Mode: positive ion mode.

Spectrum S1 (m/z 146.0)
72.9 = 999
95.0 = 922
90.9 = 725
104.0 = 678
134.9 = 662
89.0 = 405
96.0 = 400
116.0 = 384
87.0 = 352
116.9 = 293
Reads as inorganic or metal-containing ion. This scan alone may not settle the call. RT 1.2 min.

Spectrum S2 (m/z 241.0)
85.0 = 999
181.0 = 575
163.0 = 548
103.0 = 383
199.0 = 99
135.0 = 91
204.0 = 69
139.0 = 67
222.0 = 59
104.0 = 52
Reads as inorganic or metal-containing ion. RT 1.7 min.

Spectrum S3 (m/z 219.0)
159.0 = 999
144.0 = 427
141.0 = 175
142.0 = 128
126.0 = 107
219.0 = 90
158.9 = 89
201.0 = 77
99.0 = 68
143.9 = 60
Reads as inorganic or metal-containing ion. This scan alone may not settle the call. RT 1.0 min.

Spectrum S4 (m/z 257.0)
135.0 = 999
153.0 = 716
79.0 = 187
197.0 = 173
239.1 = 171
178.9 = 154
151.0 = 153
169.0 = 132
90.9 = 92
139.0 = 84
Reads as inorganic or metal-containing ion. RT 1.6 min.

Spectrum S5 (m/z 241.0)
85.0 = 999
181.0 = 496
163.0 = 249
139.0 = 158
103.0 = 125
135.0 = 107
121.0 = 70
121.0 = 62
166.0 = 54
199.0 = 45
Reads as inorganic or metal-containing ion. RT 1.4 min.

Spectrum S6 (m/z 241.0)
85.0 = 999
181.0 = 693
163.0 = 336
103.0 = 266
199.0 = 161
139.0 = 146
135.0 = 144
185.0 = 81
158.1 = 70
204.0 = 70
Reads as inorganic or metal-containing ion. RT 1.7 min.

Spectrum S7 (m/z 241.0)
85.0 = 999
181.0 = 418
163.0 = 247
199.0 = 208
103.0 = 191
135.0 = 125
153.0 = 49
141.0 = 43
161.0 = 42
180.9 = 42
Reads as inorganic or metal-containing ion. RT 1.7 min.

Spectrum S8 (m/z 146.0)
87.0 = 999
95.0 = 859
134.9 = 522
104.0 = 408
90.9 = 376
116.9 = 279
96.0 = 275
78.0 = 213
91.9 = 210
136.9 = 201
Reads as inorganic or metal-containing ion. This scan alone may not settle the call. RT 1.0 min.

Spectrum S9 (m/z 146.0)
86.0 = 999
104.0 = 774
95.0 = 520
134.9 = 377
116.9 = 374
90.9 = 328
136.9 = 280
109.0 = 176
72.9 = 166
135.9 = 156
Reads as inorganic or metal-containing ion. This scan alone may not settle the call. RT 1.3 min.

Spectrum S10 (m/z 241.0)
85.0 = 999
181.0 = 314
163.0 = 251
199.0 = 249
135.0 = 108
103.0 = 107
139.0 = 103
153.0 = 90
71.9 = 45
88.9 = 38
Reads as inorganic or metal-containing ion. RT 1.4 min.

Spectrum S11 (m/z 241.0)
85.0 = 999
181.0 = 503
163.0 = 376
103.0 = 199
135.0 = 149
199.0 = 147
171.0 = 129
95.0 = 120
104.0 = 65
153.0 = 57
Reads as inorganic or metal-containing ion. RT 1.6 min.

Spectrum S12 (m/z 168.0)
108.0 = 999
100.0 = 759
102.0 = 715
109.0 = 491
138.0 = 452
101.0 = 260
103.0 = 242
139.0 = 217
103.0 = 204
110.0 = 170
Likely magnesium adduct ion: MgC5H8N2OS+. RT 1.0 min.

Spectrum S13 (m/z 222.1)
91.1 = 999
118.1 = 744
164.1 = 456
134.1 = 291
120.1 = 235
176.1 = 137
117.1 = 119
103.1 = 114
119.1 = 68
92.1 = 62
Ion C12H16NO3+, likely [M+H]+ of C12H15NO3; structure open. RT 1.7 min.

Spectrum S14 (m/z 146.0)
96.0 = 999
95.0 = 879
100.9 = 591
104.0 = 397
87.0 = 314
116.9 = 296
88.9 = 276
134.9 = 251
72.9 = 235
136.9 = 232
Reads as inorganic or metal-containing ion. This scan alone may not settle the call. RT 1.6 min.

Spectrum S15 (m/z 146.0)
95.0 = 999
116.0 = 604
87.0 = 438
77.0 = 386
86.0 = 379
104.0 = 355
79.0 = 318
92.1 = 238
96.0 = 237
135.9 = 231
Reads as inorganic or metal-containing ion. This scan alone may not settle the call. RT 1.5 min.

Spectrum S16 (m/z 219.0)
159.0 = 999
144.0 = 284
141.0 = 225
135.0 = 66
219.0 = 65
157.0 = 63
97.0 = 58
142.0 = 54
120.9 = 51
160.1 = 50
Reads as inorganic or metal-containing ion. This scan alone may not settle the call. RT 1.6 min.

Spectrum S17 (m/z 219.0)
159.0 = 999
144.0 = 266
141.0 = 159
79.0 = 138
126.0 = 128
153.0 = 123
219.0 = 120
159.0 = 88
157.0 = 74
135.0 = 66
Reads as inorganic or metal-containing ion. This scan alone may not settle the call. RT 1.5 min.

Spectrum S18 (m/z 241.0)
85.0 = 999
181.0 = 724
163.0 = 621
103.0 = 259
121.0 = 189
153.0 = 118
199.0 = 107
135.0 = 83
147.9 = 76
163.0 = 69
Reads as inorganic or metal-containing ion. RT 0.9 min.

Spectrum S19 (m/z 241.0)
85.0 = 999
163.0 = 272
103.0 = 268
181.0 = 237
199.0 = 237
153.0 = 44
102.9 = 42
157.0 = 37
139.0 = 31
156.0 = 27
Reads as inorganic or metal-containing ion. RT 1.4 min.

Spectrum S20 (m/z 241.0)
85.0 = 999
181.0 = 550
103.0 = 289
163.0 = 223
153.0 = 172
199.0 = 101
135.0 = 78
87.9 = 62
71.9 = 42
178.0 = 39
Reads as inorganic or metal-containing ion. RT 1.1 min.

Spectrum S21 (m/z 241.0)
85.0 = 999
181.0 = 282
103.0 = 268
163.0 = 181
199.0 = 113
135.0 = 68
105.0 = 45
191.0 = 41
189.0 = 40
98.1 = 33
Reads as inorganic or metal-containing ion. RT 1.1 min.

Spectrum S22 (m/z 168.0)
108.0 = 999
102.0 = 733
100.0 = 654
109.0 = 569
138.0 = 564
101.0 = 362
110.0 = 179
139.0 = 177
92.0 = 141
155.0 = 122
Likely magnesium adduct ion: MgC5H8N2OS+. RT 1.3 min.

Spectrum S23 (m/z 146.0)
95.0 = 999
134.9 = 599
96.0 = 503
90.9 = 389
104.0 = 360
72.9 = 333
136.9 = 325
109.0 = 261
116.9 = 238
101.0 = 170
Reads as inorganic or metal-containing ion. This scan alone may not settle the call. RT 1.0 min.

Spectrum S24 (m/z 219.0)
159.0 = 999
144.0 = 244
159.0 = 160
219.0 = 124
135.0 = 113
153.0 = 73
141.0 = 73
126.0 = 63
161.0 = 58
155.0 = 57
Reads as inorganic or metal-containing ion. This scan alone may not settle the call. RT 1.2 min.

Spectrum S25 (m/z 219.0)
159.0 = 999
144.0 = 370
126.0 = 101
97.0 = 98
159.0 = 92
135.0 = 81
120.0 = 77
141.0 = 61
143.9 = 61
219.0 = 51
Reads as inorganic or metal-containing ion. This scan alone may not settle the call. RT 1.4 min.

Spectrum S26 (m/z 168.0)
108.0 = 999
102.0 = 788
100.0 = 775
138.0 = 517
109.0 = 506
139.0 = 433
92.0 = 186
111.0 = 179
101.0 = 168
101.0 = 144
Likely magnesium adduct ion: MgC5H8N2OS+. RT 1.6 min.

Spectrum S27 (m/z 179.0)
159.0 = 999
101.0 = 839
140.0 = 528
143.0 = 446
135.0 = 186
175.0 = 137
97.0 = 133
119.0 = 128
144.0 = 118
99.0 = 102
Reads as inorganic or metal-containing ion. This scan alone may not settle the call. RT 0.9 min.

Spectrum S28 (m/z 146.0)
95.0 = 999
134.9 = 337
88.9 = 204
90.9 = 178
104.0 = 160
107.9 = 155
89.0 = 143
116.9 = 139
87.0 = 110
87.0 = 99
Reads as inorganic or metal-containing ion. This scan alone may not settle the call. RT 1.5 min.

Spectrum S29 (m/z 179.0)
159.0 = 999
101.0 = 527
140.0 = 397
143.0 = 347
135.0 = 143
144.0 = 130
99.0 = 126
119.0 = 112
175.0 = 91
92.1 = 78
Ion formula probably C4H12NaO2S2+. This scan alone may not settle the call. RT 1.6 min.

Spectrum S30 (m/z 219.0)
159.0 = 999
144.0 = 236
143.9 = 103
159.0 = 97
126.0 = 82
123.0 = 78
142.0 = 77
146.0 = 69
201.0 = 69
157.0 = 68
Reads as inorganic or metal-containing ion. This scan alone may not settle the call. RT 1.1 min.

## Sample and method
MS platform: Maxis II HD Bruker q-TOF
Sample metadata: run type: standard
Study: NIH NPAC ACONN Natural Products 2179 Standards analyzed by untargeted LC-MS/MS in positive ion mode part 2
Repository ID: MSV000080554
